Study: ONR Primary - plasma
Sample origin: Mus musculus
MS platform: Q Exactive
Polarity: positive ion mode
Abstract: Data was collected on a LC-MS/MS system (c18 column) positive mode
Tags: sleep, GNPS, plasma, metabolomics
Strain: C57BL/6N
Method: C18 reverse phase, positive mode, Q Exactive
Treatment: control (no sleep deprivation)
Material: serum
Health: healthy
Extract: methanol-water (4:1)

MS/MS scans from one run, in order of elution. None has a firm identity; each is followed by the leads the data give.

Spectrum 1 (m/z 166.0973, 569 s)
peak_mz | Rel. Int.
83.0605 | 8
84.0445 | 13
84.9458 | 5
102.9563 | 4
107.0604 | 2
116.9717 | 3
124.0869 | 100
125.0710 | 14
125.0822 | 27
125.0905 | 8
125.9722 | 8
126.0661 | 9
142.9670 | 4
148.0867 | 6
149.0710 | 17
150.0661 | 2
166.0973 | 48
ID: C8H12N3O+; most likely C8H11N3O as [M+H]+. No structure assigned.
Peak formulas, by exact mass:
m/z 83.0605 C4H7N2+ loss of C4H5NO
m/z 84.0445 C4H6NO+ loss of C4H6N2
m/z 124.0869 C6H10N3+ loss of C2H2O
m/z 125.0710 C6H9N2O+ loss of C2H3N
m/z 126.0661 C5H8N3O+ loss of C3H4
m/z 148.0867 C8H10N3+ loss of H2O
m/z 149.0710 C8H9N2O+ loss of NH3
m/z 166.0973 C8H12N3O+ (precursor)
Ranked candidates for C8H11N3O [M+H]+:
N-(2,5-dimethylpyrimidin-4-yl)acetamide, CC(=O)Nc1nc(C)ncc1C (in silico) (0.09)
CC(=O)Nc1cnc(C)nc1C (in silico) (0.04)
CC(=O)Nc1nc(C)cnc1C (in silico) (0.04)
other (0.83)

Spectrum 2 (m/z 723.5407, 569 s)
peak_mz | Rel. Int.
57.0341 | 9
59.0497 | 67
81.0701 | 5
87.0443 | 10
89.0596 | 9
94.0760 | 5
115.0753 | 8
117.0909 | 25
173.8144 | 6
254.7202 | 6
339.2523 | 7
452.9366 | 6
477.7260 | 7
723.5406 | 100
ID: Ranked ion formulas (unconfirmed): C42H75O9+, score 0.84. The first would be C42H74O9 as [M+H]+. Under C42H75O9+: assigned ions: 339.2523 C20H35O4+, 117.0909 C6H13O2+, 115.0753 C6H11O2+, 87.0443 C4H7O2+, 81.0701 C6H9+, 59.0497 C3H7O+, 57.0341 C3H5O+.

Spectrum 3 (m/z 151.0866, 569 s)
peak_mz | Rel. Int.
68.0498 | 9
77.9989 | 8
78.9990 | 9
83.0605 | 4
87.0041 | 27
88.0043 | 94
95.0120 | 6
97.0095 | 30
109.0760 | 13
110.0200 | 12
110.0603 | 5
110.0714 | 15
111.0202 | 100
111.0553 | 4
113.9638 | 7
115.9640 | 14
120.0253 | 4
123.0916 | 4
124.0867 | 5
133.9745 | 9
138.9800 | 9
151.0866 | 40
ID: Best ion formula, uncertain: C8H11N2O+. Some main peaks are unassigned, so the spectrum may be mixed.

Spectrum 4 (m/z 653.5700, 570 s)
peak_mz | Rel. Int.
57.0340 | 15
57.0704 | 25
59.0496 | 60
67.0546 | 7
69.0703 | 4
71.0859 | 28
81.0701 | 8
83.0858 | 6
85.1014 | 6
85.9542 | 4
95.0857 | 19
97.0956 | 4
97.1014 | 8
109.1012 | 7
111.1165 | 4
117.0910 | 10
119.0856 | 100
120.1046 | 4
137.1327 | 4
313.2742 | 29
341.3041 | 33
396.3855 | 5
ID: C40H77O6+; most likely C40H76O6 as [M+H]+. No structure assigned. Likely class: Glycerolipids.
Peak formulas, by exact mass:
m/z 57.0340 C3H5O+
m/z 57.0704 C4H9+
m/z 59.0496 C3H7O+
m/z 67.0546 C5H7+
m/z 69.0703 C5H9+
m/z 71.0859 C5H11+
m/z 81.0701 C6H9+
m/z 83.0858 C6H11+
m/z 85.1014 C6H13+
m/z 95.0857 C7H11+
m/z 97.1014 C7H13+
m/z 109.1012 C8H13+
m/z 111.1165 C8H15+
m/z 117.0910 C6H13O2+
m/z 119.0856 C9H11+
m/z 137.1327 C10H17+
m/z 313.2742 C19H37O3+
m/z 341.3041 C21H41O3+

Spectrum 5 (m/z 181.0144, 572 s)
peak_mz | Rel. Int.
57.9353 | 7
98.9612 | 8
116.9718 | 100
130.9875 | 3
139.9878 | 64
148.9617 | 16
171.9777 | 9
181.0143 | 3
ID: Reads as inorganic or metal-containing ion.

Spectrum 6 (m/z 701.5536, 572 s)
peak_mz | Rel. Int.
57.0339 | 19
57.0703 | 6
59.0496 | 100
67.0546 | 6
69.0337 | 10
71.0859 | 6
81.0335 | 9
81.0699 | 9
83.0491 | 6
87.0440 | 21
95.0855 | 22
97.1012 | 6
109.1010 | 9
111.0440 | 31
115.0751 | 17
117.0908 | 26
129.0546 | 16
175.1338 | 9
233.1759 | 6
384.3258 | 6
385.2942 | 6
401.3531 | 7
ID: By mass alone: 129.0546 C6H9O3+, 117.0908 C6H13O2+, 115.0751 C6H11O2+, 111.0440 C6H7O2+, 109.1010 C8H13+, 97.1012 C7H13+, 95.0855 C7H11+, 87.0440 C4H7O2+, 83.0491 C5H7O+, 81.0699 C6H9+, 81.0335 C5H5O+, 71.0859 C5H11+, 69.0337 C4H5O+, 67.0546 C5H7+, 59.0496 C3H7O+, 57.0703 C4H9+, 57.0339 C3H5O+.

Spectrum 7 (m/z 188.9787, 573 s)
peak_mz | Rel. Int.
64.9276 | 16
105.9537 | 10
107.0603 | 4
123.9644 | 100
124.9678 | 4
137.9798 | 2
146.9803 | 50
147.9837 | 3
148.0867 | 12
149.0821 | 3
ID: Reads as inorganic or metal-containing ion.

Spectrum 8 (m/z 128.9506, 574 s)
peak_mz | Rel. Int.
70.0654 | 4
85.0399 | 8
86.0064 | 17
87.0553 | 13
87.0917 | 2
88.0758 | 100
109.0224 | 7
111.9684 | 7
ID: Unknown.
